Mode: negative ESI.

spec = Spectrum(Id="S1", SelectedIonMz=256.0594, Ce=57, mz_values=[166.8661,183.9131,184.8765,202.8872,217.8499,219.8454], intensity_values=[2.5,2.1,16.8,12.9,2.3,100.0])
Likely inorganic or metal-containing ion. (p = 0.80) The spectrum may be mixed. Retention time: 7.4 min.

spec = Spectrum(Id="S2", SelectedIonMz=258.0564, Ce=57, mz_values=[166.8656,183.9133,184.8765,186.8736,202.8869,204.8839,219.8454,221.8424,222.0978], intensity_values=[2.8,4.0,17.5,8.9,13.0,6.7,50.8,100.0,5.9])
Likely inorganic or metal-containing ion. (p = 0.80) The spectrum may be mixed. Retention time: 7.4 min.

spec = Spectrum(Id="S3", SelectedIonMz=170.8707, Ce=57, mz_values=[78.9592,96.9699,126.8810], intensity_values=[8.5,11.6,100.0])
Likely inorganic or metal-containing ion. (p = 0.80). Retention time: 7.4 min.

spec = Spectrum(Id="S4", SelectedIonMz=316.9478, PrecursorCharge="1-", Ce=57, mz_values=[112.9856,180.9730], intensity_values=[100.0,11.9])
Probably not a sample metabolite as such: salt cluster ion, C5HO6F6Na2-. (p = 0.95). Retention time: 7.4 min.

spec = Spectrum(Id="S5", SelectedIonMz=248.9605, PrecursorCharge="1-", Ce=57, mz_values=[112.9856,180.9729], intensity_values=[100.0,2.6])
Probably not a sample metabolite as such: salt cluster ion, C4O4F6Na-. (p = 0.97). Retention time: 7.4 min.

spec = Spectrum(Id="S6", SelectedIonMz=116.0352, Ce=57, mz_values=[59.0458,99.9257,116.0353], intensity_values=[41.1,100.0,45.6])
Ion formula probably C4H6NO3-. Much of the strong signal is not assigned to this ion. Retention time: 7.4 min.

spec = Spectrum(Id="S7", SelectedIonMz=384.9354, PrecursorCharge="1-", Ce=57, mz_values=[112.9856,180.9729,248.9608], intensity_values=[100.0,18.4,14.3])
Probably not a sample metabolite as such: salt cluster ion, C6O6F9Na2-. (p = 0.96). Retention time: 7.4 min.

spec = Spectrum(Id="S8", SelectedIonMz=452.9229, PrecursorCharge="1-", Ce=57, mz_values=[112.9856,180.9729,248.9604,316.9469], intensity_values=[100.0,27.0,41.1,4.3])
Likely inorganic or metal-containing ion. (p = 0.80). Retention time: 7.4 min.

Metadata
Species: Homo sapiens; Rickettsia parkeri
MS platform: Thermo Q Exactive HF hybrid Orbitrap
Treatment: Rickettsia parkeri infection
Strain: A549
Material: A549 cells
Time: 4 days
Run details: genotype: Rickettsia parkeri & human
Dataset: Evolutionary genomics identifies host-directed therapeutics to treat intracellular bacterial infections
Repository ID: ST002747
